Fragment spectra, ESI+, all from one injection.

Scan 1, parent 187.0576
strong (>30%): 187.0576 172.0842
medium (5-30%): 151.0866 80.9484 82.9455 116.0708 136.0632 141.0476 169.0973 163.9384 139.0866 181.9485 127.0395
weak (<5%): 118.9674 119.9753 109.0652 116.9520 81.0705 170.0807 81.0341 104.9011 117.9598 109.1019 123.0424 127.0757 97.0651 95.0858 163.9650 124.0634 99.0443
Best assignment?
Ion formula probably C6H12NaO5+. This spectrum alone may not be enough to confirm it. Observed at 0.8 min.

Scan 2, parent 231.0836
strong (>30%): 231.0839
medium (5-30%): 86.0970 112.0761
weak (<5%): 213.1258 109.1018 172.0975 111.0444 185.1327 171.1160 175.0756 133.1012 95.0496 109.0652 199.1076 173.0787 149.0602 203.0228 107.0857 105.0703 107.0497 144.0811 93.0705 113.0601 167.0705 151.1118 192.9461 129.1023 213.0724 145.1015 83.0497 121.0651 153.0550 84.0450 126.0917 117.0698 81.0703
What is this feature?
Low-mass fragments fit 126.0917 C7H12NO+, 121.0651 C8H9O+, 117.0698 C9H9+, 107.0857 C8H11+, 107.0497 C7H7O+, 105.0703 C8H9+, 95.0496 C6H7O+, 93.0705 C7H9+, 81.0703 C6H9+. Observed at 1.0 min.

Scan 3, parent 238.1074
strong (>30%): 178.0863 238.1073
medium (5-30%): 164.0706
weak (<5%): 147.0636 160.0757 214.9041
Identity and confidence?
Ion C12H16NO4+, likely [M+H]+ of C12H15NO4; structure open. Observed at 0.7 min.
Fragment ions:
238.1073 = C12H16NO4+ (precursor)
178.0863 = C10H12NO2+ (C2H4O2 lost)
164.0706 = C9H10NO2+ (C3H6O2 lost)

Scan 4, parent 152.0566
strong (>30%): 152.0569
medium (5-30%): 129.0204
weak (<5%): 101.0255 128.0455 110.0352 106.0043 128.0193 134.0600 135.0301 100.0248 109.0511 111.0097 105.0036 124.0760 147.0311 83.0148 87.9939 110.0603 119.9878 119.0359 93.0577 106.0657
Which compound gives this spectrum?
Composition C5H6N5O+; not identified further. Observed at 0.8 min.

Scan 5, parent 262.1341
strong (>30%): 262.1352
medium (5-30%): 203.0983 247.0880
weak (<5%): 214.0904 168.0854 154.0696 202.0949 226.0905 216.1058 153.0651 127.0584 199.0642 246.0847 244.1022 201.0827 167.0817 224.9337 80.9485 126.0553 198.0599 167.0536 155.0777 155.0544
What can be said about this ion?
Not annotated. Observed at 0.7 min.

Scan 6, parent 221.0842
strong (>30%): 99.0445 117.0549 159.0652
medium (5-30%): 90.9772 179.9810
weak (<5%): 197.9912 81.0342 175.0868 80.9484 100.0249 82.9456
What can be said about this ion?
Ion formula probably C9H17O4S+. Observed at 0.8 min.
Fragment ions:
159.0652 = C7H11O4+ (C2H6S lost)
117.0549 = C5H9O3+
99.0445 = C5H7O2+
81.0342 = C5H5O+
Ranked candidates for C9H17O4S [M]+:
CC(=O)OC(CC[S+](C)C)CC(=O)O (in silico) 5%
CC(=O)OCCOC(=O)CC[S+](C)C (in silico) 3%
CC(=O)OCC(C[S+](C)C)OC(C)=O (in silico) 3%
something else 89%

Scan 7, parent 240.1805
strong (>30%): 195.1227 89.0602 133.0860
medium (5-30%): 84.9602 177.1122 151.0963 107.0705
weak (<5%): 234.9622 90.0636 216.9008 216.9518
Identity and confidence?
[M+NH4]+ of C10H22O5, probably 3,6,9,12-Tetraoxatetradecan-1-ol, CCOCCOCCOCCOCCO. Observed at 0.7 min.
Fragment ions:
195.1227 = C8H19O5+ (C2H7N lost)
177.1122 = C8H17O4+ (C2H9NO lost)
151.0963 = C6H15O4+ from *OCCOCCOCCO
107.0705 = C4H11O3+ from *OCCOCCO
89.0602 = C4H9O2+
Ranked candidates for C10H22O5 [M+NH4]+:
3,6,9,12-Tetraoxatetradecan-1-ol, CCOCCOCCOCCOCCO 72%
something else 28%

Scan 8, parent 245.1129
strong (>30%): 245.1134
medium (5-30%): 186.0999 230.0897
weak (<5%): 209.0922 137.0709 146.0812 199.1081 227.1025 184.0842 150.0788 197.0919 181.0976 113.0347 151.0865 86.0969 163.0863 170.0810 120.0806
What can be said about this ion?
[M+H]+ of C10H16N2O5, probably Palythine, COC1=C(NCC(=O)O)CC(O)(CO)CC1=N. Observed at 0.9 min.
Fragment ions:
245.1134 = C10H17N2O5+ (precursor)
230.0897 = C9H14N2O5+•
227.1025 = C10H15N2O4+ (H2O lost)
209.0922 = C10H13N2O3+ (2 H2O lost)
199.1081 = C9H15N2O3+ (CH2O2 lost)
197.0919 = C9H13N2O3+ (CH4O2 lost)
181.0976 = C9H13N2O2+ (CH2O2 + H2O lost)
151.0865 = C8H11N2O+ (C2H6O4 lost)
146.0812 = C6H12NO3+ (C4H5NO2 lost)
137.0709 = C7H9N2O+
113.0347 = C4H5N2O2+
86.0969 = C5H12N+
Ranked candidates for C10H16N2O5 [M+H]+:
Palythine, COC1=C(NCC(=O)O)CC(O)(CO)CC1=N 79%
something else 21%

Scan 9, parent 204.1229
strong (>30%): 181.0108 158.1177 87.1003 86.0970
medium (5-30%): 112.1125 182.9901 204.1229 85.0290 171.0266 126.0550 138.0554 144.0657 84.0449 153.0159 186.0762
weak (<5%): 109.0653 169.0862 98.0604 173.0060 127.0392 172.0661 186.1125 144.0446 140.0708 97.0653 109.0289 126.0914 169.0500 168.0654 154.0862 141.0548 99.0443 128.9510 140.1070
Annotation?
Composition C9H18NO4+; not identified further. Observed at 1.0 min.
Fragment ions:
204.1229 = C9H18NO4+ (precursor)
186.1125 = C9H16NO3+ (H2O lost)
169.0862 = C9H13O3+ (H2O + NH3 lost)
158.1177 = C8H16NO2+ (CH2O2 lost)
144.0657 = C6H10NO3+ (C3H8O lost)
138.0554 = C7H8NO2+ (C2H10O2 lost)
127.0392 = C6H7O3+ (C3H11NO lost)
126.0550 = C6H8NO2+ (C3H10O2 lost)
112.1125 = C7H14N+ (C2H4O4 lost)
109.0653 = C7H9O+ (C2H9NO3 lost)
98.0604 = C5H8NO+
86.0970 = C5H12N+
85.0290 = C4H5O2+
84.0449 = C4H6NO+

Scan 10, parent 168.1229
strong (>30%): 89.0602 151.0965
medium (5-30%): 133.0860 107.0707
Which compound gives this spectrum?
[M+NH4]+ of C6H14O4, probably Triethylene glycol, OCCOCCOCCO. Observed at 0.9 min.
Fragment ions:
151.0965 = C6H15O4+ (NH3 lost)
107.0707 = C4H11O3+ from *OCCOCCO
89.0602 = C4H9O2+ from *CCOCCO
Ranked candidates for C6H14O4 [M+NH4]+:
Triethylene glycol, OCCOCCOCCO 80%
something else 20%

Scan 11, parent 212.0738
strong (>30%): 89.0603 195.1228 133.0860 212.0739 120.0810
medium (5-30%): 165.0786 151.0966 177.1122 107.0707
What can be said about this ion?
Low-mass fragments fit 120.0810 C8H10N+. Often a marker: 120.0810 (phenylalanine immonium); isomers are possible. Observed at 1.0 min.

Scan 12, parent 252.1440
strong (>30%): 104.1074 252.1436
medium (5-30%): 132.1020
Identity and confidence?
Ion C10H22NO6+, likely [M]+ of C10H22NO6; structure open. Observed at 0.8 min.
Fragment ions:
252.1436 = C10H22NO6+ (precursor)
132.1020 = C6H14NO2+
104.1074 = C5H14NO+
Ranked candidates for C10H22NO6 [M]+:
C[N+](C)(C)CCOC(=O)C(O)C(O)C(O)CO (in silico) 20%
something else 80%

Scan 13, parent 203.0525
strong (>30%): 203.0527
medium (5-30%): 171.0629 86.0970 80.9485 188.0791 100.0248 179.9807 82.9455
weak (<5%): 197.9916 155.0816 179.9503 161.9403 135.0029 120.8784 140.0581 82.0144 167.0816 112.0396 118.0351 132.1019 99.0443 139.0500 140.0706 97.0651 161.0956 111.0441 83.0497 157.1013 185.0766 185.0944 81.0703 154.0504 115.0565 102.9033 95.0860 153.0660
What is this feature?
Low-mass fragments fit 139.0500 C6H7N2O2+, 112.0396 C5H6NO2+. Observed at 0.8 min.

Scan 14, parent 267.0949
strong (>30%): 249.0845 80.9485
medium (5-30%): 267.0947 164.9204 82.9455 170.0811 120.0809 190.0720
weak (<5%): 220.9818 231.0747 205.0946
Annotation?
Ion formula probably C10H16N2NaO5+. Observed at 0.8 min.
Fragment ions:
267.0947 = C10H16N2NaO5+ (precursor)
249.0845 = C10H14N2NaO4+ (H2O lost)
190.0720 = C7H12NO5+ (C3H4NNa lost)
170.0811 = C8H12NO3+ (C2H4NNaO2 lost)
120.0809 = C8H10N+
Ranked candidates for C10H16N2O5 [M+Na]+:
Palythine, COC1=C(NCC(=O)O)CC(O)(CO)CC1=N 16%
something else 84%

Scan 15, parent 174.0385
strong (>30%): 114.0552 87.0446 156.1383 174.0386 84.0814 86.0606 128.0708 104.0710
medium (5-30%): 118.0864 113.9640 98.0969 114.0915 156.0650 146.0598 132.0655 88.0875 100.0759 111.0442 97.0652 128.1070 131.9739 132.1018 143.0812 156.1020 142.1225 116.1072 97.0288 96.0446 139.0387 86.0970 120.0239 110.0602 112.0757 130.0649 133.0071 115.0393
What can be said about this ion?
Ion formula probably C5H5N5NaO+. Another ion of the same compound would help confirm this. Observed at 0.9 min.

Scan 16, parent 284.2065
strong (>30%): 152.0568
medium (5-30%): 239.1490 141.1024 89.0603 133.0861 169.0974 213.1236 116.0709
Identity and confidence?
Ion formula probably C12H30NO6+. This spectrum alone may not be enough to confirm it. Observed at 1.0 min.

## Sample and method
Source given for the study: environmental samples
Acquired on: Q Exactive
Sample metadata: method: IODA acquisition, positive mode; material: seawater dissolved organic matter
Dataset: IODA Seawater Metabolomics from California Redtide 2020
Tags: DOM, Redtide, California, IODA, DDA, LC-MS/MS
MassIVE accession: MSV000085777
